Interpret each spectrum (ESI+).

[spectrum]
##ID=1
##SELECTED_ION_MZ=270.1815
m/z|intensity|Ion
69.9062|4|
70.0654|12|C4H8N+
72.0811|100|C4H10N+
75.0554|8|C2H7N2O+
86.0964|34|C5H12N+
143.1180|73|C7H15N2O+
171.1130|20|C8H15N2O2+ (loss of C5H9NO)
Interpretation: Best ion formula, uncertain: C13H24N3O3+. This ion alone may not settle the call. (p = 0.79). It comes off at 1.5 min.

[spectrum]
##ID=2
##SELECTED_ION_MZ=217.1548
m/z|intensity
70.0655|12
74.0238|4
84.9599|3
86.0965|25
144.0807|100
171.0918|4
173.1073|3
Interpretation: Best ion formula, uncertain: C10H21N2O3+. A better scan would help confirm this. Much of the strong signal is not assigned to this ion. It comes off at 1.5 min.

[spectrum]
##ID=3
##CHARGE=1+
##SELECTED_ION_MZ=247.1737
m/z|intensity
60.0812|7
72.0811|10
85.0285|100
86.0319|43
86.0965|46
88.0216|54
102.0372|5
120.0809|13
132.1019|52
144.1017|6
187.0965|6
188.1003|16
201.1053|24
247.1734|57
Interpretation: Best ion formula, uncertain: C12H24NO4+. What was isolated is the M+1 isotope of that ion. (p = 0.65). It comes off at 1.6 min.

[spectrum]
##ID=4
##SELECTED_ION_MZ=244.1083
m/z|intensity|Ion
70.0654|75|C4H8N+
84.0808|64|C5H10N+
129.1021|19|
132.0806|31|C9H10N+
147.1128|21|
159.0918|21|C10H11N2+ (loss of C3H3NO2)
169.0760|17|C11H9N2+ (loss of C2H5NO2)
170.0597|20|C11H8NO+ (loss of C2H6N2O)
171.0916|28|C11H11N2+ (loss of C2H3NO2)
181.0762|24|C12H9N2+ (loss of CH5NO2)
187.0869|100|C11H11N2O+ (loss of C2H3NO)
198.1024|22|C12H12N3+ (loss of CH2O2)
216.1134|27|C12H14N3O+ (loss of CO)
244.1081|99|C13H14N3O2+ precursor
Interpretation: Tentatively Glycyl-tryptophan, NCC(=O)NC(Cc1c[nH]c2ccccc12)C(=O)O or a related isomer (C13H15N3O3, [M+H-H2O]+). (p = 0.57). It comes off at 1.7 min.
Structure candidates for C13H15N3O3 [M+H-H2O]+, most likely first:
Glycyl-tryptophan, NCC(=O)NC(Cc1c[nH]c2ccccc12)C(=O)O 0.57
other 0.43

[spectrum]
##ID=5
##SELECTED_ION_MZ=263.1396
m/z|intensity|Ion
56.0499|28|C3H6N+
70.0654|100|C4H8N+
104.0528|71|
116.0706|98|C5H10NO2+
120.0807|92|C8H10N+
131.0685|9|
132.0809|9|C9H10N+
133.0844|18|
147.0634|9|
188.0706|15|C11H10NO2+ (loss of C3H9NO)
189.0739|71|
206.1004|19|
217.1161|17|
263.1393|26|C14H19N2O3+ precursor
Interpretation: Ion C14H19N2O3+, likely [M+H]+ of C14H18N2O3; structure open. Class: Carboxylic acids and derivatives. (p = 0.79). It comes off at 1.7 min.

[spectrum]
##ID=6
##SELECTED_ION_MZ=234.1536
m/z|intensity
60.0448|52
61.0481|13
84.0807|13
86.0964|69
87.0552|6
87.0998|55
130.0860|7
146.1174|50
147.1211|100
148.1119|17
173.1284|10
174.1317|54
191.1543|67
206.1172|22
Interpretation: Composition C10H21N2O4+; not identified further. What was isolated is the M+1 isotope of that ion. It comes off at 1.8 min.

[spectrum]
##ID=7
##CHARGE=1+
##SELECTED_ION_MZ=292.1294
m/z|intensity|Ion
60.0448|15|C2H6NO+
85.0398|3|
115.0503|11|C4H7N2O2+
130.0652|7|C9H8N+
132.0809|12|C9H10N+
144.0806|4|C10H10N+
146.0601|9|C9H8NO+
159.0919|7|C10H11N2+
188.0705|100|C11H10NO2+
205.0971|45|C11H13N2O2+ (loss of C3H5NO2)
246.1239|9|C13H16N3O2+ (loss of CH2O2)
281.8879|3|
287.3385|3|
292.1276|9|C14H18N3O4+ precursor
Interpretation: [M+H]+ of C14H17N3O4; probably NC(CO)C(=O)NC(Cc1c[nH]c2ccccc12)C(=O)O or a near isomer. Class: Carboxylic acids and derivatives. (p = 0.73). It comes off at 1.8 min.
Structure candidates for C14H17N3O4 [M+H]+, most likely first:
NC(CO)C(=O)NC(Cc1c[nH]c2ccccc12)C(=O)O 0.73
other 0.27

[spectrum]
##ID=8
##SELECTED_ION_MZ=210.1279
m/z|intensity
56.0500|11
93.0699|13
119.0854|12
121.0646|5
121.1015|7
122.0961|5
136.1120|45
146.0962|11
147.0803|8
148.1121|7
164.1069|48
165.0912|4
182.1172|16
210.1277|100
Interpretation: No annotation. It comes off at 1.9 min.

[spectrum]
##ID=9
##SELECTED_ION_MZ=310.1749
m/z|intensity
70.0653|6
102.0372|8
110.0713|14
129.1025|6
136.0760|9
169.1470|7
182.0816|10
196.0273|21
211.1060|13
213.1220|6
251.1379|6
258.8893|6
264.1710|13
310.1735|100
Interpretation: Best ion formula, uncertain: C13H25N3NaO4+. A better scan would help confirm this. It comes off at 1.9 min.

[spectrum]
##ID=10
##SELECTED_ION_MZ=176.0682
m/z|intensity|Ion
60.0561|12|
61.0528|5|
70.0654|28|C4H8N+
71.0688|13|
110.9387|5|
117.0738|21|
130.0022|7|
130.0654|11|
132.0784|100|C7H11NNa+ (loss of CO2)
158.0607|6|
159.0959|7|
176.0689|51|C8H11NNaO2+ precursor
Interpretation: Best ion formula, uncertain: C8H11NNaO2+. (p = 0.72). It comes off at 1.9 min.

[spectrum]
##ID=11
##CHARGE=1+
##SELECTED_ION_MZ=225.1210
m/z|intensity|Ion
54.0082|3|
54.0389|3|
78.0648|4|
86.0966|10|C5H12N+
225.1212|100|C9H18N2NaO3+ precursor
Interpretation: Tentatively methyl (2S)-2-[(2-aminoacetyl)amino]-4-methylpentanoate, COC(=O)C(CC(C)C)NC(=O)CN or a related isomer (C9H18N2O3, [M+Na]+). Class: Carboxylic acids and derivatives. This ion alone may not settle the call. (p = 0.60). It comes off at 1.9 min.

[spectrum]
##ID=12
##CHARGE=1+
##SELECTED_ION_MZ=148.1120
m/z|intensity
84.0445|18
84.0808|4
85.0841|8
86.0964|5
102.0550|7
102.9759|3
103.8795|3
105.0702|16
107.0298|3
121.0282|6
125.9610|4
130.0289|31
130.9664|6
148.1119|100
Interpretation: Best ion formula, uncertain: C10H14N+. Possibly formed in the source. It comes off at 2.0 min.

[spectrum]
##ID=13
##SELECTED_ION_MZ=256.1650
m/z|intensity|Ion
70.0654|8|C4H8N+
83.0605|100|C4H7N2+
86.0964|5|C5H12N+
146.1172|4|
196.1444|37|C10H18N3O+ (loss of C2H4O2)
238.1805|4|
256.1654|58|C12H22N3O3+ precursor
Interpretation: Best ion formula, uncertain: C12H22N3O3+. Class: Carboxylic acids and derivatives. (p = 0.61). It comes off at 2.0 min.
Structure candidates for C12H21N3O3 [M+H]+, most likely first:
COC(=O)C(CC(C)C)NC(=O)C1CCC(N)=N1 (in silico) 0.10
CCC(C)C(NC(=O)C1CCC(N)=N1)C(=O)OC (in silico) 0.04
other 0.86

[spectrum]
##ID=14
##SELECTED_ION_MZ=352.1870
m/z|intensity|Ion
69.0701|6|C5H9+
70.0653|11|C4H8N+
75.0555|9|C2H7N2O+
86.0965|100|C5H12N+
120.0806|8|C8H10N+
136.0758|30|C8H10NO+
143.1178|74|C7H15N2O+
165.0546|17|C9H9O3+
171.1126|21|C8H15N2O2+
182.0811|39|C9H12NO3+
235.1080|10|C12H15N2O3+
239.1028|11|C11H15N2O4+
251.1358|7|
352.1829|15|C17H26N3O5+ precursor
Interpretation: Tentatively Gly-Ile-Tyr, CCC(C)C(NC(=O)CN)C(=O)NC(Cc1ccc(O)cc1)C(=O)O or a related isomer (C17H25N3O5, [M+H]+). (p = 0.52). It comes off at 2.0 min.
Structure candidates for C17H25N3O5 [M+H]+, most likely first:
Gly-Leu-Tyr, CC(C)CC(NC(=O)CN)C(=O)NC(Cc1ccc(O)cc1)C(=O)O 0.20
Gly-Ile-Tyr, CCC(C)C(NC(=O)CN)C(=O)NC(Cc1ccc(O)cc1)C(=O)O 0.12
other 0.68

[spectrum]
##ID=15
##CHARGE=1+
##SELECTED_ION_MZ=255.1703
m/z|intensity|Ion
70.0654|23|C4H8N+
86.0965|1|C5H12N+
98.0965|12|C6H12N+
102.0547|2|C4H8NO2+
110.0712|3|
110.0961|1|C7H12N+
112.1119|3|C7H14N+
126.0914|1|C7H12NO+
156.0767|6|
158.0813|1|
158.1175|20|C8H16NO2+ (loss of C5H7NO)
177.1385|9|C11H17N2+ (loss of C2H6O3)
195.1490|1|C11H19N2O+ (loss of C2H4O2)
255.1702|100|C13H23N2O3+ precursor
Interpretation: Ion C13H23N2O3+, likely [M+H]+ of C13H22N2O3; structure open. Class: Carboxylic acids and derivatives. (p = 0.71). It comes off at 2.1 min.

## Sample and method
Source given for the study: environmental samples
MS platform: Q Exactive
Study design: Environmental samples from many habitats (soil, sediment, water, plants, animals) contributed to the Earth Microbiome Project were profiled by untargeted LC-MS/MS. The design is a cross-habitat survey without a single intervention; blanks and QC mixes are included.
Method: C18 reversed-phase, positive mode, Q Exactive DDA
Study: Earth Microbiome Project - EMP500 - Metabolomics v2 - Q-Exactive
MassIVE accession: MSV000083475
